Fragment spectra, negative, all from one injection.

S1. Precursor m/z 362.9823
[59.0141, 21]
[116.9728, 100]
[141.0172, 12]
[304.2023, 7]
Probably not a sample metabolite as such: salt cluster ion, C8H12O8ClNa4-. Confidence 0.97. Eluted at 9.1 min. CE 77.

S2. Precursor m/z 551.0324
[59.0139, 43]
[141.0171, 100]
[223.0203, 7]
Probably not a sample metabolite as such: salt cluster ion, C14H21O14Na6-. Confidence 0.94. Eluted at 9.1 min. CE 77.

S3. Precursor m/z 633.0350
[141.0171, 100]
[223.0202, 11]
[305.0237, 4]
Probably not a sample metabolite as such: salt cluster ion, C16H24O16Na7-. Confidence 0.73. Eluted at 9.1 min. CE 77.

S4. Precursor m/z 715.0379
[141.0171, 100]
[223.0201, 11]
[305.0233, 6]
Probably not a sample metabolite as such: salt cluster ion, C18H27O18Na8-. Confidence 0.65. Eluted at 9.1 min. CE 77.

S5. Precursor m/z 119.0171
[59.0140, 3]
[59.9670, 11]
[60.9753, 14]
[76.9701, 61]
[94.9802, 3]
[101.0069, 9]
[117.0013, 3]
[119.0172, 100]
Tentative composition C4H7O2S-. Likely class: Sulfonyls. Confidence 0.51. Eluted at 9.1 min. CE 77.
Peak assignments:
m/z 119.0172 C4H7O2S- precursor
m/z 101.0069 C4H5OS- loss of H2O
m/z 76.9701 CHO2S- loss of C3H6
m/z 60.9753 CHOS- loss of C3H6O
m/z 59.0140 C2H3O2- loss of C2H4S

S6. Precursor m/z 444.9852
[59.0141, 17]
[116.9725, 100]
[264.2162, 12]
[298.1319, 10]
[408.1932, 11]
Reads as inorganic or metal-containing ion. This scan alone may not settle the call. Confidence 0.78. Eluted at 9.1 min. CE 77.

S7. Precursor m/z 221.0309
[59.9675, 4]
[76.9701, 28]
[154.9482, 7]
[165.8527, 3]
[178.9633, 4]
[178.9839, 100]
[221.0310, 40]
Reads as inorganic or metal-containing ion. Confidence 0.80. Eluted at 9.1 min. CE 77.

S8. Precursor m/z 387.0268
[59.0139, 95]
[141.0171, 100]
Probably not a sample metabolite as such: salt cluster ion, C10H15O10Na4-. Confidence 0.86. Eluted at 9.1 min. CE 77.

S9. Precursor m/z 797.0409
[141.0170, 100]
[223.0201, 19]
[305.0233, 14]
Probably not a sample metabolite as such: salt cluster ion, C20H30O20Na9-. Confidence 0.82. Eluted at 9.1 min. CE 77.

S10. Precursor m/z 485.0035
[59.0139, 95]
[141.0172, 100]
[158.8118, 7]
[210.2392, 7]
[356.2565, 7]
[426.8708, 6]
Probably not a sample metabolite as such: salt cluster ion, C12H18O12Na4K-. This scan alone may not settle the call. Confidence 0.80. Eluted at 9.1 min. CE 77.

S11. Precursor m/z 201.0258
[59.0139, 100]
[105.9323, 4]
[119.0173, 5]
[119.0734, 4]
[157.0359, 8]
Tentative formulas, best first: C5H13O4S2- 0.15. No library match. Eluted at 9.1 min. CE 77.

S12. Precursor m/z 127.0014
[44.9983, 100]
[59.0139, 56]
Probably not a sample metabolite as such: salt cluster ion, C3H4O4Na-. Confidence 0.97. Eluted at 9.1 min. CE 77.

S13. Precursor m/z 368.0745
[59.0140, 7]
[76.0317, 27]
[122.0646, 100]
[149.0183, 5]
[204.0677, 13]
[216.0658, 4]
Tentative formulas, best first: C15H18N3O4S2- 0.90. If right, neutral C15H19N3O4S2, [M-H]-. Under C15H18N3O4S2-: fragments: 216.0658 C12H10NO3-, 204.0677 C11H10NO3-, 149.0183 C7H5N2S-, 122.0646 C4H12NOS-, 59.0140 C2H3O2-. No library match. Eluted at 9.1 min. CE 77.

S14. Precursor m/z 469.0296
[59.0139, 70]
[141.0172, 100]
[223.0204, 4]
Probably not a sample metabolite as such: salt cluster ion, C12H18O12Na5-. Confidence 0.92. Eluted at 9.1 min. CE 77.

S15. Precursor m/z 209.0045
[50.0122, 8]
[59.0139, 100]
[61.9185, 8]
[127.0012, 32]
Probably not a sample metabolite as such: salt cluster ion, C5H7O6Na2-. This scan alone may not settle the call. Confidence 0.94. Eluted at 9.1 min. CE 77.

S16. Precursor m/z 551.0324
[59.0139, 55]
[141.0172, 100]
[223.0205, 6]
Probably not a sample metabolite as such: salt cluster ion, C14H21O14Na6-. Confidence 0.94. Eluted at 9.1 min. CE 77.

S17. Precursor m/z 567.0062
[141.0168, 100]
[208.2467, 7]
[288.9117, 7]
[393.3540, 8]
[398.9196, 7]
Probably not a sample metabolite as such: salt cluster ion, C12H21O16PNa5-. This scan alone may not settle the call. Confidence 0.74. Eluted at 9.1 min. CE 77.

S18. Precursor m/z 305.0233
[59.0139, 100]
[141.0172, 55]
Probably not a sample metabolite as such: salt cluster ion, C8H12O8Na3-. Confidence 0.97. Eluted at 9.1 min. CE 77.

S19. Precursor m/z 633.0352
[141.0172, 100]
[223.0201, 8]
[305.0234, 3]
Probably not a sample metabolite as such: salt cluster ion, C16H24O16Na7-. Confidence 0.73. Eluted at 9.1 min. CE 77.

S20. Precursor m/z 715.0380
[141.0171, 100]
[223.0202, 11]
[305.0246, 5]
Probably not a sample metabolite as such: salt cluster ion, C18H27O18Na8-. Confidence 0.65. Eluted at 9.1 min. CE 77.

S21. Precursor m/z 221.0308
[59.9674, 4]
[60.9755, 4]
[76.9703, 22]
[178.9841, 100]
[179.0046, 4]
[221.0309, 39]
Reads as inorganic or metal-containing ion. Confidence 0.80. Eluted at 9.1 min. CE 77.

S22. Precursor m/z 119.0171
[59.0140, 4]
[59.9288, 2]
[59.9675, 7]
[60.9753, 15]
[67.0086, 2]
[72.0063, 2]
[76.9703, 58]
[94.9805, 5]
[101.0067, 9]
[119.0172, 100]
Tentative composition C4H7O2S-. Likely class: Sulfonyls. Confidence 0.51. Eluted at 9.1 min. CE 77.
Peak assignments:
m/z 119.0172 C4H7O2S- precursor
m/z 101.0067 C4H5OS- loss of H2O
m/z 76.9703 CHO2S- loss of C3H6
m/z 60.9753 CHOS- loss of C3H6O
m/z 59.0140 C2H3O2- loss of C2H4S

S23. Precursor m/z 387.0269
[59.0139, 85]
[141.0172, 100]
Probably not a sample metabolite as such: salt cluster ion, C10H15O10Na4-. Confidence 0.95. Eluted at 9.1 min. CE 77.

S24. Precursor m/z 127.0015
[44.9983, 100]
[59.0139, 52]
Probably not a sample metabolite as such: salt cluster ion, C3H4O4Na-. Confidence 0.97. Eluted at 9.1 min. CE 77.

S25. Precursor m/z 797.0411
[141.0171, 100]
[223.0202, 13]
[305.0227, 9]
Probably not a sample metabolite as such: salt cluster ion, C20H30O20Na9-. Confidence 0.82. Eluted at 9.2 min. CE 77.

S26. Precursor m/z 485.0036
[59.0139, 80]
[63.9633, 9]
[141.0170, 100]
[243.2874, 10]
Probably not a sample metabolite as such: salt cluster ion, C12H18O12Na4K-. This scan alone may not settle the call. Confidence 0.80. Eluted at 9.2 min. CE 77.

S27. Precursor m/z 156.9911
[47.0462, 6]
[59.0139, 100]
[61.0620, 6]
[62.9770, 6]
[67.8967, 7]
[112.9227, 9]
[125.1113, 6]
Losses from the precursor: H3PO4 to 59.0139. No confident formula. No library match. Eluted at 9.2 min. CE 77.

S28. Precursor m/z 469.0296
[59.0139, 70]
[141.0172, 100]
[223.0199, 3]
Probably not a sample metabolite as such: salt cluster ion, C12H18O12Na5-. Confidence 0.92. Eluted at 9.2 min. CE 77.

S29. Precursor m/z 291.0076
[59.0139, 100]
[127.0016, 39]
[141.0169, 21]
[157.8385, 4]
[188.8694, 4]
Ion formula C7H14Cl2N2O4P-; adduct and structure open. This scan alone may not settle the call. Eluted at 9.2 min. CE 77.

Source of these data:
Source: Escherichia coli
Mass spectrometer: Thermo Orbitrap Exploris 240
Run details: time: 4 h; dose: 4x MIC; material: bacterial cell pellet; strain: clinical isolate
Title: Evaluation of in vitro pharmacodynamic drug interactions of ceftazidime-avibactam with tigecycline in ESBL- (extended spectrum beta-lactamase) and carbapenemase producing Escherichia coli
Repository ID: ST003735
